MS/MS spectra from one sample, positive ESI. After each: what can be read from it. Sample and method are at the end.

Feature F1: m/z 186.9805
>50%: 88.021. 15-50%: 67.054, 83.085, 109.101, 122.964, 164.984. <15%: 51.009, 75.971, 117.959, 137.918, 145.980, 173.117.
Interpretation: Likely inorganic or metal-containing ion. A better scan would help confirm this. RT = 458 s

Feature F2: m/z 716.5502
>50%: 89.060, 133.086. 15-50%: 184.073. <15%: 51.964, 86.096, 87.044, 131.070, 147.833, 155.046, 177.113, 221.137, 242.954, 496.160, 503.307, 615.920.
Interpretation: Ion C36H78NO12+, likely [M+NH4]+ of C36H74O12; structure open. Class: Organooxygen compounds. RT = 459 s.
Peak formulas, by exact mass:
- 184.073 C9H12O4+•
- 177.113 C8H17O4+
- 133.086 C6H13O3+
- 89.060 C4H9O2+
- 87.044 C4H7O2+
Candidates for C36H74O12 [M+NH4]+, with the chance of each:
- CCCCCCCCCCCCCCOCCOCCOCCOCCOCCOCCOCCOCCOCCOCCOCCO, p=0.46
- something else, p=0.54

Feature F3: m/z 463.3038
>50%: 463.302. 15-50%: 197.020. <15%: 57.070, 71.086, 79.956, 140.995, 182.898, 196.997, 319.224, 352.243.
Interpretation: Best ion formula, uncertain: C25H44NaO6+. A better scan would help confirm this. RT = 459 s.
Peak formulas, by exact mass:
- 463.302 precursor
- 319.224 C18H32NaO3+
- 71.086 C5H11+
- 57.070 C4H9+

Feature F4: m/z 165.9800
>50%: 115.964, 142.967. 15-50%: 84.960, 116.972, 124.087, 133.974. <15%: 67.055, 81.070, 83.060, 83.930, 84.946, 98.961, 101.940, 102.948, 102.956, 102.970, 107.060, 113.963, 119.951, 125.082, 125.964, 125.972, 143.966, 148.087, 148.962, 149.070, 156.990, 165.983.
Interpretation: Likely inorganic or metal-containing ion. RT = 459 s

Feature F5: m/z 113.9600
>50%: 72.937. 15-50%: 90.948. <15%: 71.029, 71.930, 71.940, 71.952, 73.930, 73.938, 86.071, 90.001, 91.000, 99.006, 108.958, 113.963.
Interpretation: Likely inorganic or metal-containing ion. RT = 463 s

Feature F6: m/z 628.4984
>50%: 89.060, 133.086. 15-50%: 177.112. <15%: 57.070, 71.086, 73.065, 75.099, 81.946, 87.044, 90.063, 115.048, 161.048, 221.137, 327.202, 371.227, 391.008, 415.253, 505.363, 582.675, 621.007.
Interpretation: Tentatively CCCCCCCCCCCCCCOCCOCCOCCOCCOCCOCCOCCOCCOCCO or a related isomer (C32H66O10, [M+NH4]+). Class: Organooxygen compounds. RT = 463 s.
Peak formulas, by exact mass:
- 415.253 C18H39O10+
- 177.112 C8H17O4+
- 133.086 C6H13O3+
- 89.060 C4H9O2+
- 87.044 C4H7O2+
Candidates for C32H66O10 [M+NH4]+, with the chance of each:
- CCCCCCCCCCCCCCOCCOCCOCCOCCOCCOCCOCCOCCOCCO, p=0.66
- something else, p=0.34

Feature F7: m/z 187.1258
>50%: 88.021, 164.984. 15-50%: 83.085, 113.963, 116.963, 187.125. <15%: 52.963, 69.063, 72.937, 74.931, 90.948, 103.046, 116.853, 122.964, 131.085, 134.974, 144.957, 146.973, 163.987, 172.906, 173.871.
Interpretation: Best ion formula, uncertain: C9H19N2S+. A better scan would help confirm this. Much of the strong signal is not assigned to this ion. RT = 464 s

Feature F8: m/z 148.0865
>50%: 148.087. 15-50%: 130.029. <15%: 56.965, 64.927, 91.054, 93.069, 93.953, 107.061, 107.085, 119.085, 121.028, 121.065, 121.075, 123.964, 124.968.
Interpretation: Best ion formula, uncertain: C8H10N3+. RT = 464 s

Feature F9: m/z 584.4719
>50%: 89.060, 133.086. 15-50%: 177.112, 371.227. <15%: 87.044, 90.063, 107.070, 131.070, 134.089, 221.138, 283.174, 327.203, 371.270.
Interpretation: Tentatively CCCCCCCCCCCCCCOCCOCCOCCOCCOCCOCCOCCOCCO or a related isomer (C30H62O9, [M+NH4]+). Class: Organooxygen compounds. RT = 464 s.
Peak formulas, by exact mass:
- 371.227 C16H35O9+
- 177.112 C8H17O4+
- 133.086 C6H13O3+
- 89.060 C4H9O2+
Candidates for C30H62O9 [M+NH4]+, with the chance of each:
- CCCCCCCCCCCCCCOCCOCCOCCOCCOCCOCCOCCOCCO, p=0.60
- something else, p=0.40

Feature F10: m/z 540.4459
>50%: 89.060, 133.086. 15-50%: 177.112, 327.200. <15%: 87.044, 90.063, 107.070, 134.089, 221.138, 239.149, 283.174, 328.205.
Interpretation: Tentatively CCCCCCCCCCCCCCOCCOCCOCCOCCOCCOCCOCCO or a related isomer (C28H58O8, [M+NH4]+). Class: Organooxygen compounds. RT = 466 s.
Peak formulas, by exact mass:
- 327.200 C14H31O8+
Candidates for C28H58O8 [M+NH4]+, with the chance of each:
- CCCCCCCCCCCCCCOCCOCCOCCOCCOCCOCCOCCO, p=0.61
- something else, p=0.39

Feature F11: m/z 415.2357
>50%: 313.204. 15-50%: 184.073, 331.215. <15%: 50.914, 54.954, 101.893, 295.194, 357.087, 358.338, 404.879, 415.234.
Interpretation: Formula candidates: C18H41O6P2+, score 0.16. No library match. RT = 466 s

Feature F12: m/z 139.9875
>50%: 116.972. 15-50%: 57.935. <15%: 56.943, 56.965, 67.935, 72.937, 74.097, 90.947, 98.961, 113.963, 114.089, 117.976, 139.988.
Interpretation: Likely inorganic or metal-containing ion. A better scan would help confirm this. RT = 468 s

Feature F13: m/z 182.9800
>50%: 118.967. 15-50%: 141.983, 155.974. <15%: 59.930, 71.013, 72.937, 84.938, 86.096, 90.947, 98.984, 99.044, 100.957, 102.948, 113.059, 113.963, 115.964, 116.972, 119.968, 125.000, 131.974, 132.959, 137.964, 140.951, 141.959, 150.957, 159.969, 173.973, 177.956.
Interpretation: Likely inorganic or metal-containing ion. RT = 469 s

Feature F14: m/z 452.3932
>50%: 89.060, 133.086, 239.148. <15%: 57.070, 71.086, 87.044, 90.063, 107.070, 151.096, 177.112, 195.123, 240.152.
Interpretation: Likely CCCCCCCCCCCCCCOCCOCCOCCOCCOCCO or a close isomer (C24H50O6, [M+NH4]+). Class: Organooxygen compounds. RT = 469 s.
Peak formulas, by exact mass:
- 239.148 C10H23O6+
- 195.123 C8H19O5+
- 151.096 C6H15O4+
Candidates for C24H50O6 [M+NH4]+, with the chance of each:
- CCCCCCCCCCCCCCOCCOCCOCCOCCOCCO, p=0.75
- something else, p=0.25

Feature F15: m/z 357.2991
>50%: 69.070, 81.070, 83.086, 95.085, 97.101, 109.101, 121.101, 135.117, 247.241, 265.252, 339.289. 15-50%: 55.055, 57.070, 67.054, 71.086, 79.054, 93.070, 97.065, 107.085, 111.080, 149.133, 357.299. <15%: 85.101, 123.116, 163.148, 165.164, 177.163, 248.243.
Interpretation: Tentatively the lipid MG 18:1 (C21H40O4, [M+H]+). RT = 469 s.
Peak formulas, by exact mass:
- 357.299 precursor
- 339.289 C21H39O3+ (loss of H2O)
- 265.252 C18H33O+ (loss of C3H8O3)
- 247.241 C18H31+
- 177.163 C13H21+
- 165.164 C12H21+
- 163.148 C12H19+
- 149.133 C11H17+
- 135.117 C10H15+
- 123.116 C9H15+
- 121.101 C9H13+
- 111.080 C7H11O+
- 109.101 C8H13+
- 107.085 C8H11+
- 97.101 C7H13+
- 97.065 C6H9O+
- 95.085 C7H11+
- 93.070 C7H9+
- 85.101 C6H13+
- 83.086 C6H11+
- 81.070 C6H9+
- 79.054 C6H7+
- 71.086 C5H11+
- 69.070 C5H9+
- 67.054 C5H7+
- 57.070 C4H9+
- 55.055 C4H7+

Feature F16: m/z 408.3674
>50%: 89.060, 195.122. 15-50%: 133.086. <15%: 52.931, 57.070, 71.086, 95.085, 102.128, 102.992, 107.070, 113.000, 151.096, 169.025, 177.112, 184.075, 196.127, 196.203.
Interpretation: Tentatively 2-[2-[2-(2-tetradecoxyethoxy)ethoxy]ethoxy]ethanol, CCCCCCCCCCCCCCOCCOCCOCCOCCO or a related isomer (C22H46O5, [M+NH4]+). Class: Organooxygen compounds. RT = 470 s.
Peak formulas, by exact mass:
- 195.122 C8H19O5+
- 151.096 C6H15O4+
Candidates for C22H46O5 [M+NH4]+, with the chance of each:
- 2-[2-[2-(2-tetradecoxyethoxy)ethoxy]ethoxy]ethanol, CCCCCCCCCCCCCCOCCOCCOCCOCCO, p=0.63
- something else, p=0.37

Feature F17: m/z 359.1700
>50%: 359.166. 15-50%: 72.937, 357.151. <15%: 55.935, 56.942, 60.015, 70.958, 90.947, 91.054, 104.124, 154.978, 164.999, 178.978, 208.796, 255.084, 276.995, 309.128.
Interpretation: Likely iron adduct ion: FeC17H35O2S+. RT = 470 s

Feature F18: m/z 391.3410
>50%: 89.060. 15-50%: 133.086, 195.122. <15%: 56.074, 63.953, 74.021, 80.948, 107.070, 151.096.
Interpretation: Likely 2-[2-[2-(2-tetradecoxyethoxy)ethoxy]ethoxy]ethanol, CCCCCCCCCCCCCCOCCOCCOCCOCCO or a close isomer (C22H46O5, [M+H]+). Class: Organooxygen compounds. RT = 470 s.
Peak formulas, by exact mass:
- 195.122 C8H19O5+
- 151.096 C6H15O4+
- 107.070 C4H11O3+
Candidates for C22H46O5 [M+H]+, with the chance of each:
- 2-[2-[2-(2-tetradecoxyethoxy)ethoxy]ethoxy]ethanol, CCCCCCCCCCCCCCOCCOCCOCCOCCO, p=0.72
- something else, p=0.28

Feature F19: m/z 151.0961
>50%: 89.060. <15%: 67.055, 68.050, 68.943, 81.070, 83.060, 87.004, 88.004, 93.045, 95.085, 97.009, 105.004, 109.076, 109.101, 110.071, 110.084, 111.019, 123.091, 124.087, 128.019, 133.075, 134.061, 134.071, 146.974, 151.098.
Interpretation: [M+H]+ of C6H14O4, probably Triethylene glycol, OCCOCCOCCO. Class: Organooxygen compounds. RT = 471 s.
Peak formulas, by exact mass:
- 151.098 precursor
- 89.060 C4H9O2+ (loss of C2H6O2)
Candidates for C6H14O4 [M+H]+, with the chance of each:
- Triethylene glycol, OCCOCCOCCO, p=0.81
- something else, p=0.19

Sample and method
Organism or sample type: Mus musculus
MS platform: Q Exactive
Preparation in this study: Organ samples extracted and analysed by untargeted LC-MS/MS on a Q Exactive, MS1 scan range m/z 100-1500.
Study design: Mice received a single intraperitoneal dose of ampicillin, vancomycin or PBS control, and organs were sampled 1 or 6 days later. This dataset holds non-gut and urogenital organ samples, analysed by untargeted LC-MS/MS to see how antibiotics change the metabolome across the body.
Run details: sex: female; material: heart
Study: ABX 3D Mouse Plates 22-28
Keywords: 3DMouse
Accession: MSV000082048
